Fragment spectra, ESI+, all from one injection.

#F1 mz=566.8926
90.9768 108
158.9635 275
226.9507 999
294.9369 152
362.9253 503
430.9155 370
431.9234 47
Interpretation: Likely inorganic or metal-containing ion. Elutes at 10.7 min.

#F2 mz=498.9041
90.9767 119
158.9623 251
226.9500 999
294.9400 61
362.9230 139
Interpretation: Likely inorganic or metal-containing ion. Elutes at 10.7 min.

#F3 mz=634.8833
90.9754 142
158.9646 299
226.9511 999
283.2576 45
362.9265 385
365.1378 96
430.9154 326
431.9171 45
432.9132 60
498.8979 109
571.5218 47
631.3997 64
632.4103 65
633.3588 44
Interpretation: Likely inorganic or metal-containing ion. Elutes at 10.7 min.

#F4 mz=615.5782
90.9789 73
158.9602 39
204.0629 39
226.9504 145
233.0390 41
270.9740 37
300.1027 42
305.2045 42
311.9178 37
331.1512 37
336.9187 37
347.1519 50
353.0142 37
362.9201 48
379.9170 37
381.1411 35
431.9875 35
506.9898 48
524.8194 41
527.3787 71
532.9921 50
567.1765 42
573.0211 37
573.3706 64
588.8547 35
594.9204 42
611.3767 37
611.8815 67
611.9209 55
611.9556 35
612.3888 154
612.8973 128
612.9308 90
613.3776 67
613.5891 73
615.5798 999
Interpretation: Best ion formula, uncertain: C38H76N2NaO2+. This ion alone may not settle the call. Elutes at 10.7 min.

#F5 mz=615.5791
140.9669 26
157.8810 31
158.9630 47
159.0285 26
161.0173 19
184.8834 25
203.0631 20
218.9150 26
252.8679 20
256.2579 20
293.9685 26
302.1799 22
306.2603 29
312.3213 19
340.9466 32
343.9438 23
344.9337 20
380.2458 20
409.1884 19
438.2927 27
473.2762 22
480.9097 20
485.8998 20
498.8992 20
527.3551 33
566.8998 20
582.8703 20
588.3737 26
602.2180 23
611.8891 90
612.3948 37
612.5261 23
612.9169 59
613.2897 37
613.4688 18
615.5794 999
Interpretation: Best ion formula, uncertain: C38H76N2NaO2+. This ion alone may not settle the call. Elutes at 10.8 min.

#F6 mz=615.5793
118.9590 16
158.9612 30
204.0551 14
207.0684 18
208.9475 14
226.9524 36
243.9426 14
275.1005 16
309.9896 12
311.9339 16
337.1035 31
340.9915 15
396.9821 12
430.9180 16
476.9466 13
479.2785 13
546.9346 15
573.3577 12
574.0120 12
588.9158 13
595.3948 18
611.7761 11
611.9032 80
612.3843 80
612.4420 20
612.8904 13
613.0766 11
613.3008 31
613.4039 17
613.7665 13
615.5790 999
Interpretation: Best ion formula, uncertain: C38H76N2NaO2+. This ion alone may not settle the call. Elutes at 10.8 min.

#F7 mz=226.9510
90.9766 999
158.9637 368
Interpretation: Probably not a sample metabolite as such: salt cluster ion, C3HO4F3Na3+. A better scan would help confirm this. Elutes at 10.8 min.

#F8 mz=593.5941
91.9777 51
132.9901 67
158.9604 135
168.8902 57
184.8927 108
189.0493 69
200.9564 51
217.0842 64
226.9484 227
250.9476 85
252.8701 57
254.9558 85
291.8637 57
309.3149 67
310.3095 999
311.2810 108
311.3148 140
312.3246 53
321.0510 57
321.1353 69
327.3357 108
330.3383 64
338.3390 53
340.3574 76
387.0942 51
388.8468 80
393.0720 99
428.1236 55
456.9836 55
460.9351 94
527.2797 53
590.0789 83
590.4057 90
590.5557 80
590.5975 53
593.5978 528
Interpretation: [M+H]+ of C38H76N2O2; a weak lead is CCCCCCCCCCCCCCCCCC(=O)NCCNC(=O)CCCCCCCCCCCCCCCCC or something close to it. A better scan would help confirm this. Elutes at 10.8 min.
Candidates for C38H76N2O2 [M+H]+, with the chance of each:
CCCCCCCCCCCCCCCCCC(=O)NCCNC(=O)CCCCCCCCCCCCCCCCC (52%)
not listed (48%)
Assigned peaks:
309.3149 = C21H41O+
310.3095 = C20H40NO+
312.3246 = C20H42NO+
327.3357 = C20H43N2O+
340.3574 = C22H46NO+
593.5978 = C38H77N2O2+ precursor

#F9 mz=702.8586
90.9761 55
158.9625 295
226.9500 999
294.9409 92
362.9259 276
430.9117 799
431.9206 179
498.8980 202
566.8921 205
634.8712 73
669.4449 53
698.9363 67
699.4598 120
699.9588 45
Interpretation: Probably not a sample metabolite as such: salt cluster ion, C10H6O16F6Na9+. A better scan would help confirm this. Elutes at 10.8 min.

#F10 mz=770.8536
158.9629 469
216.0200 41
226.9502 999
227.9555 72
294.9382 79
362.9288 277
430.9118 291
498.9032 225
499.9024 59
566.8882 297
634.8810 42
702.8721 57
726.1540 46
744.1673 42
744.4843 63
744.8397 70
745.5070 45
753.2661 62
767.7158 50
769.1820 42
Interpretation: Probably not a sample metabolite as such: salt cluster ion, C11H7O18F6Na10+. A better scan would help confirm this. Elutes at 10.9 min.

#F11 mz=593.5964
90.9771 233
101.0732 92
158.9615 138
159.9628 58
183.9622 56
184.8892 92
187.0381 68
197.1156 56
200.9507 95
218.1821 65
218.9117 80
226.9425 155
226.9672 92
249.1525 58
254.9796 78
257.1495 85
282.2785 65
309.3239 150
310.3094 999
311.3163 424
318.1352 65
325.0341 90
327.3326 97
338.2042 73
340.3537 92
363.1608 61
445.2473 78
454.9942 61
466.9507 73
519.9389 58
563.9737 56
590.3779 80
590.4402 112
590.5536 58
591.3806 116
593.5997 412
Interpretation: [M+H]+ of C38H76N2O2; a weak lead is CCCCCCCCCCCCCCCCCC(=O)NCCNC(=O)CCCCCCCCCCCCCCCCC or something close to it. Likely class: Fatty Acyls. Elutes at 10.9 min.
Candidates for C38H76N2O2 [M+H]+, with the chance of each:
CCCCCCCCCCCCCCCCCC(=O)NCCNC(=O)CCCCCCCCCCCCCCCCC (68%)
not listed (32%)
Assigned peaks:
282.2785 = C18H36NO+
310.3094 = C20H40NO+
593.5997 = C38H77N2O2+ precursor

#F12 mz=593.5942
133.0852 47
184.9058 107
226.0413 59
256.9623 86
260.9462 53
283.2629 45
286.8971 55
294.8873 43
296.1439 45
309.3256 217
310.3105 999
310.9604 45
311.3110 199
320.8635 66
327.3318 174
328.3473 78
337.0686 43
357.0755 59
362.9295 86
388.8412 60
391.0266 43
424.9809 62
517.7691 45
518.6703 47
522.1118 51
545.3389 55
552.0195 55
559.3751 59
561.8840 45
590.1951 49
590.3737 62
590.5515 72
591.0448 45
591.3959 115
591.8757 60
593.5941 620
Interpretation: [M+H]+ of C38H76N2O2; a weak lead is CCCCCCCCCCCCCCCCCC(=O)NCCNC(=O)CCCCCCCCCCCCCCCCC or something close to it. A better scan would help confirm this. Elutes at 10.9 min.
Candidates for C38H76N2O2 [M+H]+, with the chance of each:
CCCCCCCCCCCCCCCCCC(=O)NCCNC(=O)CCCCCCCCCCCCCCCCC (63%)
CC(C)CCCCCCCCCCCCCCC(=O)NCCNC(=O)CCCCCCCCCCCCCCC(C)C (6%)
not listed (31%)
Assigned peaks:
283.2629 = C18H35O2+
309.3256 = C20H41N2+
310.3105 = C20H40NO+
593.5941 = C38H77N2O2+ precursor

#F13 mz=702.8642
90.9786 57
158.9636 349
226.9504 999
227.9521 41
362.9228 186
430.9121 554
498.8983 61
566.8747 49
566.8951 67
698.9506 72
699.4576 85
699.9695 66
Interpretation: Probably not a sample metabolite as such: salt cluster ion, C10H6O16F6Na9+. Elutes at 10.9 min.

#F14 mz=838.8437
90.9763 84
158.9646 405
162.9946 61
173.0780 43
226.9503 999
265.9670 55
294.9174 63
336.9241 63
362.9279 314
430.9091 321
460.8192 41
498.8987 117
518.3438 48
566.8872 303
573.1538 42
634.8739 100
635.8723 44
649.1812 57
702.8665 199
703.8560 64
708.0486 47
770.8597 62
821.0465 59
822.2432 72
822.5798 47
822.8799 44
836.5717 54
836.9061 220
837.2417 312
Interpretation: Probably not a sample metabolite as such: salt cluster ion, C12H8O20F6Na11+. Elutes at 10.9 min.

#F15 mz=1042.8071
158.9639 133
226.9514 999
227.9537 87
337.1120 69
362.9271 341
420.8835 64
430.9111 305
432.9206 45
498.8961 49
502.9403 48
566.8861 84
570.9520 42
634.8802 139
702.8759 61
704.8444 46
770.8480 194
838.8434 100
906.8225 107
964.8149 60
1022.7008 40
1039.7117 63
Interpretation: Best ion formula, uncertain: C64H109NNaO8+. This ion alone may not settle the call. Much of the strong signal is not assigned to this ion. Elutes at 10.9 min.

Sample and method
Mass spectrometer: maXis
Run type: blank
Data set: Danone fermentation study
